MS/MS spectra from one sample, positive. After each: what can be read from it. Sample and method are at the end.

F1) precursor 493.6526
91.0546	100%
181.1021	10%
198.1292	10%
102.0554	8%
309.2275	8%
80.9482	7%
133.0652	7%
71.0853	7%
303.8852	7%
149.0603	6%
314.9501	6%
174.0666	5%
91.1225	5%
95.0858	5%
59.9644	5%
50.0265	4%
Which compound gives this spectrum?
By mass alone: 102.0554 C4H8NO2+, 95.0858 C7H11+, 91.0546 C7H7+, 71.0853 C5H11+. Often a marker: 91.0546 (benzyl or tropylium); isomers are possible. Formula: undetermined. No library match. Eluted at 941 s.

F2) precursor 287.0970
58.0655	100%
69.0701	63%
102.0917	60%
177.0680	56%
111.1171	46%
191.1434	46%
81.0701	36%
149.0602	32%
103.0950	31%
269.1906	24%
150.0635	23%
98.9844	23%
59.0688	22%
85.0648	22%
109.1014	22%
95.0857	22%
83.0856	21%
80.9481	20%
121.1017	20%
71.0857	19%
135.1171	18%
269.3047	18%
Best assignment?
By mass alone: 111.1171 C8H15+, 85.0648 C5H9O+, 81.0701 C6H9+, 69.0701 C5H9+, 58.0655 C3H8N+. Formula: undetermined. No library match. Eluted at 1006 s.

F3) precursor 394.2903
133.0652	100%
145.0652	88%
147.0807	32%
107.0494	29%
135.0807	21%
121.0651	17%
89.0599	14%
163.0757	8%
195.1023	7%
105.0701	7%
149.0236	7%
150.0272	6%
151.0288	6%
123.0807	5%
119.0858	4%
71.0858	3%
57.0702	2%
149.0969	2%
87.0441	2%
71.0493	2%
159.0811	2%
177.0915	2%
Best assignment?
By mass alone: 135.0807 C9H11O+, 121.0651 C8H9O+, 107.0494 C7H7O+, 105.0701 C8H9+, 89.0599 C4H9O2+. Formula: undetermined. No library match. Eluted at 1121 s.

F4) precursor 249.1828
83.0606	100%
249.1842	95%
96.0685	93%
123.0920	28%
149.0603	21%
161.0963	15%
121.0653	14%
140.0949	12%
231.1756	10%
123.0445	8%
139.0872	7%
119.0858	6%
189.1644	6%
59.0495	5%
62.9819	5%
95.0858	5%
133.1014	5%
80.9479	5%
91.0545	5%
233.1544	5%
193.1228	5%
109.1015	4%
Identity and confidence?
By mass alone: 95.0858 C7H11+, 59.0495 C3H7O+. Formula: undetermined. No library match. Eluted at 991 s.

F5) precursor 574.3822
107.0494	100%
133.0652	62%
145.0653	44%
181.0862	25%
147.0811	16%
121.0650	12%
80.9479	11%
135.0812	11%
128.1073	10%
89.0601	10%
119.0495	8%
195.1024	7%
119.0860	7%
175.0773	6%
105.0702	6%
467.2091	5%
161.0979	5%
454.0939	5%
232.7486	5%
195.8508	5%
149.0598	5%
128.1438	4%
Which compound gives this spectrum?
By mass alone: 135.0812 C9H11O+, 128.1073 C7H14NO+, 121.0650 C8H9O+, 107.0494 C7H7O+, 89.0601 C4H9O2+. Tentative formulas, best first: C26H56NO12+ 0.13. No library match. Eluted at 999 s.

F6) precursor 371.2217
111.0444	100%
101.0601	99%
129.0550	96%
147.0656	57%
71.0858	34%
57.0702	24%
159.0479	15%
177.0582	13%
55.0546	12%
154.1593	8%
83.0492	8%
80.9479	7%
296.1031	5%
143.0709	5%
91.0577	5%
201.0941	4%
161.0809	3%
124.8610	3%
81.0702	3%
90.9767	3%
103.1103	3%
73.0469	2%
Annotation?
By mass alone: 147.0656 C6H11O4+, 129.0550 C6H9O3+, 111.0444 C6H7O2+, 101.0601 C5H9O2+, 71.0858 C5H11+. Tentative formulas, best first: C23H31O4+ 0.22. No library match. Eluted at 785 s.

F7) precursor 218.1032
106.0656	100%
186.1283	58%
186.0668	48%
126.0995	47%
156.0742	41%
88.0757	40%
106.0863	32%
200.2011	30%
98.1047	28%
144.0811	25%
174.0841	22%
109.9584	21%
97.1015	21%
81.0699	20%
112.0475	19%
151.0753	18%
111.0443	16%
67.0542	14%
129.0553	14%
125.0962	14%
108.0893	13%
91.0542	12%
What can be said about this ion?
By mass alone: 111.0443 C6H7O2+, 106.0863 C4H12NO2+, 88.0757 C4H10NO+, 81.0699 C6H9+, 67.0542 C5H7+. Formula: undetermined. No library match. Eluted at 905 s.

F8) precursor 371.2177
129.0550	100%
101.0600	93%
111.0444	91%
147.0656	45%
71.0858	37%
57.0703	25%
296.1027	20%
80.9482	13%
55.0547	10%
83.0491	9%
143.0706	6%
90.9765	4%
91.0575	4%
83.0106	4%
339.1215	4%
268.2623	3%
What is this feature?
By mass alone: 147.0656 C6H11O4+, 129.0550 C6H9O3+, 111.0444 C6H7O2+, 101.0600 C5H9O2+, 71.0858 C5H11+. Tentative formulas, best first: C18H31N2O6+ 0.21. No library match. Eluted at 912 s.

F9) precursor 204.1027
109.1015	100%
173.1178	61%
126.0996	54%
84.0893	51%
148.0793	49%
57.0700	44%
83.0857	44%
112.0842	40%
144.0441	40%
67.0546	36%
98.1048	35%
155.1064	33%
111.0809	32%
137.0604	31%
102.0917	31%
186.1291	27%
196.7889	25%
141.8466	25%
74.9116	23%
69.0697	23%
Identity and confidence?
Ion formula probably C12H14NO2+. The call may need more than this one scan. Eluted at 969 s.

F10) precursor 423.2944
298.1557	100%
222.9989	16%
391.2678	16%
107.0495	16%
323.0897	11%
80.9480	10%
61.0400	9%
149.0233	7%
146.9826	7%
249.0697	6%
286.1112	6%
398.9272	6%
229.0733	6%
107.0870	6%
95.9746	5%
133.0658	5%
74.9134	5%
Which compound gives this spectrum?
Neutral losses: CH4O to 391.2678. By mass alone: 149.0233 C8H5O3+, 107.0495 C7H7O+. Formula: undetermined. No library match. Eluted at 836 s.

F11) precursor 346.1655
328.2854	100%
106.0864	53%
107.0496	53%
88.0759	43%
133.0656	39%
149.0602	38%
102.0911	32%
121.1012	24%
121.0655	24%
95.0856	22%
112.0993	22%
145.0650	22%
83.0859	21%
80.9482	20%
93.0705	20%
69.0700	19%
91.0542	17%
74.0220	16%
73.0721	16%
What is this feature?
By mass alone: 121.1012 C9H13+, 121.0655 C8H9O+, 107.0496 C7H7O+, 106.0864 C4H12NO2+, 88.0759 C4H10NO+. Formula: undetermined. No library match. Eluted at 881 s.

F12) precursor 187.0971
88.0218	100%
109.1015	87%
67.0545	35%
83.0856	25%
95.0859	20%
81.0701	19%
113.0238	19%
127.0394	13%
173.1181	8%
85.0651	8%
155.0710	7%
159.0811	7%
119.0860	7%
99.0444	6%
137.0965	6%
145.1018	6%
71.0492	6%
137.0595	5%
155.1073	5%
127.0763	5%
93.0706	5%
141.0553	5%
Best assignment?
Fragment formulas: 109.1015 C8H13+, 67.0545 C5H7+. Ion C9H15O4+, likely [M+H]+ of C9H14O4; structure open. Confidence 0.87. Eluted at 808 s.

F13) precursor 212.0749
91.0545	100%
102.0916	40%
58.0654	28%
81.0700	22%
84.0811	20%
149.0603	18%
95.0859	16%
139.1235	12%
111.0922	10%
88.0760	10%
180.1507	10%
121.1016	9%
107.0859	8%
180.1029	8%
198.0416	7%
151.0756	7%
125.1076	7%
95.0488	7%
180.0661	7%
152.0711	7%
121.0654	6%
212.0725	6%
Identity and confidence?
Ion formula probably C10H14NO2S+. Confidence 0.63. Eluted at 789 s.

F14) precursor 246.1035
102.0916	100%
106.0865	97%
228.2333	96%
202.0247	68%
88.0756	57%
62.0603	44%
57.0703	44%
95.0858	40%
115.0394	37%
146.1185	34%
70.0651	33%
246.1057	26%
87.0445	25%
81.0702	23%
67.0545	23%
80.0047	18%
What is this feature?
By mass alone: 81.0702 C6H9+, 67.0545 C5H7+. Formula: undetermined. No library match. Eluted at 1035 s.

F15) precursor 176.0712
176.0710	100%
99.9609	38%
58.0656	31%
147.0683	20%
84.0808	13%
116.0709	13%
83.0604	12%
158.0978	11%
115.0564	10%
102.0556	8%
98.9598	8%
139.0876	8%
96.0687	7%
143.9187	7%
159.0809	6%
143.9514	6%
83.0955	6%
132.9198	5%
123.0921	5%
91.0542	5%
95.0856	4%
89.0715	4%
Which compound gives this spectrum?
Ion formula probably C10H10NO2+. The call may need more than this one scan. Eluted at 816 s.

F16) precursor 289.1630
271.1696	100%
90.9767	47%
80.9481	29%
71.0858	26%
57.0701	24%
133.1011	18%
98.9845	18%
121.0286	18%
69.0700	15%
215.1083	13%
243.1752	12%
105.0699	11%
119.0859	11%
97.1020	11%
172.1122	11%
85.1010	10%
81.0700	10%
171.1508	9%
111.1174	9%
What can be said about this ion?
By mass alone: 133.1011 C10H13+, 105.0699 C8H9+, 71.0858 C5H11+, 69.0700 C5H9+, 57.0701 C4H9+. Formula: undetermined. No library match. Eluted at 915 s.

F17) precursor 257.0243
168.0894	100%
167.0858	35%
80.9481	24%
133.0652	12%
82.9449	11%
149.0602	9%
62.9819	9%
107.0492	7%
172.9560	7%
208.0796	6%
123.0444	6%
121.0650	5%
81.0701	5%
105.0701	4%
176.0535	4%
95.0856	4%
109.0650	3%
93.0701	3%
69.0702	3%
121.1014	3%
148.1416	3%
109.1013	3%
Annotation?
By mass alone: 123.0444 C7H7O2+, 107.0492 C7H7O+. Formula: undetermined. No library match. Eluted at 815 s.

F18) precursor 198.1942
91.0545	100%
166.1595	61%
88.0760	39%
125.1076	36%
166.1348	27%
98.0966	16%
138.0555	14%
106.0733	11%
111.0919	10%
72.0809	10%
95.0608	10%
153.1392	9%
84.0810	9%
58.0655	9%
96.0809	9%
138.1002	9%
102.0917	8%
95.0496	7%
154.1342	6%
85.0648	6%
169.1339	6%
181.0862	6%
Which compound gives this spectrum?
Formula: undetermined. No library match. Eluted at 901 s.

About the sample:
Mass spectrometer: Q Exactive
Preparation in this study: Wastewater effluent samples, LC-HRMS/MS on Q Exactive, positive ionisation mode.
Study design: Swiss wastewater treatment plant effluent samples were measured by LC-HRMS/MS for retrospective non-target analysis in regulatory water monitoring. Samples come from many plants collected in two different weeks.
Method: positive mode LC-MS/MS Q Exactive
Material: wastewater effluent
Dataset: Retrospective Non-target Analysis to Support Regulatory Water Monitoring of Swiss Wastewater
